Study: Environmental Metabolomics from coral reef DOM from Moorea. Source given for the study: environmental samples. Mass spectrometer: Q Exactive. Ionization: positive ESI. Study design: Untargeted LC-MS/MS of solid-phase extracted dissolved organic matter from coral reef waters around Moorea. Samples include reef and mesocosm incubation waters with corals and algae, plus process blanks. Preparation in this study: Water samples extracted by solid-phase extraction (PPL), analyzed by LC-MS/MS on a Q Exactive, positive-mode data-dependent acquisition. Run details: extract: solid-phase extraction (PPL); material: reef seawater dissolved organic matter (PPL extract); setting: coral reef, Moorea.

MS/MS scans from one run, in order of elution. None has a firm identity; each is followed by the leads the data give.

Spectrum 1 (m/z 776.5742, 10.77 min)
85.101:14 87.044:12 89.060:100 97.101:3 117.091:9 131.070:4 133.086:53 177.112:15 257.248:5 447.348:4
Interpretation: Fragments with one fitting formula: 133.086 C6H13O3+, 117.091 C6H13O2+, 89.060 C4H9O2+, 87.044 C4H7O2+, 85.101 C6H13+.

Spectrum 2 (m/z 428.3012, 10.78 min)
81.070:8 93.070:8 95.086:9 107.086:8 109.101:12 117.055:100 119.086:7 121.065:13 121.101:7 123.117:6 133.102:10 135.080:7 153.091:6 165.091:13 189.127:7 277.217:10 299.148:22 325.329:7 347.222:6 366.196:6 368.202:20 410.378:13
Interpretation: Fragments with one fitting formula: 165.091 C10H13O2+, 133.102 C10H13+, 121.065 C8H9O+, 117.055 C5H9O3+, 109.101 C8H13+, 107.086 C8H11+, 95.086 C7H11+, 81.070 C6H9+.

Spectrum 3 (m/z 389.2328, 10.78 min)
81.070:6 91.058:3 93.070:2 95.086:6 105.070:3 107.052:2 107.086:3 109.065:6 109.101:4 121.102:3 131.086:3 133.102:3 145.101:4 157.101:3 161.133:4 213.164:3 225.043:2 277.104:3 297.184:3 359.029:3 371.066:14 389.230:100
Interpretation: Fragments with one fitting formula: 161.133 C12H17+, 145.101 C11H13+, 121.102 C9H13+, 109.101 C8H13+, 109.065 C7H9O+, 107.086 C8H11+, 95.086 C7H11+, 81.070 C6H9+.

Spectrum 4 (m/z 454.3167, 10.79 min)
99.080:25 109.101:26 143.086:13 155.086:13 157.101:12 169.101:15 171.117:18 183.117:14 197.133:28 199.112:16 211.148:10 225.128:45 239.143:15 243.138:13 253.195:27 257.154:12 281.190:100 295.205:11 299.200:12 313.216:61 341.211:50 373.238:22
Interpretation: Fragments with one fitting formula: 171.117 C13H15+, 169.101 C13H13+, 157.101 C12H13+, 155.086 C12H11+, 143.086 C11H11+, 109.101 C8H13+, 99.080 C6H11O+.

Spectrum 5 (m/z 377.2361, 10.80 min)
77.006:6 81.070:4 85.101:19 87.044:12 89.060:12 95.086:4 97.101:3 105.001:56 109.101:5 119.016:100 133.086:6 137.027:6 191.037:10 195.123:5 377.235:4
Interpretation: Fragments with one fitting formula: 133.086 C6H13O3+, 89.060 C4H9O2+, 87.044 C4H7O2+, 85.101 C6H13+.

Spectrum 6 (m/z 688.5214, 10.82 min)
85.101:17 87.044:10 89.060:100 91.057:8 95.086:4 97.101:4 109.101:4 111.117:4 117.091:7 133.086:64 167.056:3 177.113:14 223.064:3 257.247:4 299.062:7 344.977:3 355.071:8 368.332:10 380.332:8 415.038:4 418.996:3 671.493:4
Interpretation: Fragments with one fitting formula: 133.086 C6H13O3+, 117.091 C6H13O2+, 89.060 C4H9O2+, 87.044 C4H7O2+, 85.101 C6H13+.

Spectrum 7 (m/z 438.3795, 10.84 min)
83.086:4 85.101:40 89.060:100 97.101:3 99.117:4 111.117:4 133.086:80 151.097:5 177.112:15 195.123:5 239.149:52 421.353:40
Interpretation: Fragments with one fitting formula: 151.097 C6H15O4+, 133.086 C6H13O3+, 89.060 C4H9O2+, 85.101 C6H13+.

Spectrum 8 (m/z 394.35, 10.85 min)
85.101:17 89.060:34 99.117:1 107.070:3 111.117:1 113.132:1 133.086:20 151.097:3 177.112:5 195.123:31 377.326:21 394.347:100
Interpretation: Fragments with one fitting formula: 151.097 C6H15O4+, 133.086 C6H13O3+, 107.070 C4H11O3+, 89.060 C4H9O2+, 85.101 C6H13+.

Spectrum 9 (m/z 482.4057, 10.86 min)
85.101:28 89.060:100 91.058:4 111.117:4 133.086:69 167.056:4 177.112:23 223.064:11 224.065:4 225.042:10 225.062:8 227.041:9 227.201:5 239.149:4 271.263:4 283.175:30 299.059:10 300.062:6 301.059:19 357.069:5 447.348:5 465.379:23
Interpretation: Fragments with one fitting formula: 133.086 C6H13O3+, 89.060 C4H9O2+, 85.101 C6H13+.

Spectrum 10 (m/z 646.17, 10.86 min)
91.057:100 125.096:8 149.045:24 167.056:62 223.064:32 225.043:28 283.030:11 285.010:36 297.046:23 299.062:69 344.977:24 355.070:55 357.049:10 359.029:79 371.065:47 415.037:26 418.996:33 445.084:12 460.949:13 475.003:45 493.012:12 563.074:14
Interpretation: Likely siloxane background ion.

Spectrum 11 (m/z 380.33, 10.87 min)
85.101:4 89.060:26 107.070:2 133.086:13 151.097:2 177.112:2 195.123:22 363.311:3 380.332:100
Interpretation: Fragments with one fitting formula: 151.097 C6H15O4+, 133.086 C6H13O3+, 107.070 C4H11O3+, 89.060 C4H9O2+, 85.101 C6H13+.

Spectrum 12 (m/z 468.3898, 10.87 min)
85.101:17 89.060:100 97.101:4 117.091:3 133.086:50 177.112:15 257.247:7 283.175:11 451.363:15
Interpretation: Fragments with one fitting formula: 133.086 C6H13O3+, 89.060 C4H9O2+, 85.101 C6H13+.

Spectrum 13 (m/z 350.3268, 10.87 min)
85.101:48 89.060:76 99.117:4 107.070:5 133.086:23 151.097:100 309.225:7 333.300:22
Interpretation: Fragments with one fitting formula: 151.097 C6H15O4+, 133.086 C6H13O3+, 89.060 C4H9O2+, 85.101 C6H13+.

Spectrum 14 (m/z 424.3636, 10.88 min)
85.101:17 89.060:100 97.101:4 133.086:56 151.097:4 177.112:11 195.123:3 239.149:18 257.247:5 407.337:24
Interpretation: Fragments with one fitting formula: 133.086 C6H13O3+, 89.060 C4H9O2+, 85.101 C6H13+.

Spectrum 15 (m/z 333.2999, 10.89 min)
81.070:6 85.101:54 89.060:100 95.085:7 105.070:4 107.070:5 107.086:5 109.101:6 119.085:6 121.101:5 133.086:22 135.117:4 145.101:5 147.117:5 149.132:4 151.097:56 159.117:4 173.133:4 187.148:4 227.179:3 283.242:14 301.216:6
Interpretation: Fragments with one fitting formula: 151.097 C6H15O4+, 133.086 C6H13O3+, 119.085 C9H11+, 109.101 C8H13+, 95.085 C7H11+, 89.060 C4H9O2+, 85.101 C6H13+, 81.070 C6H9+.
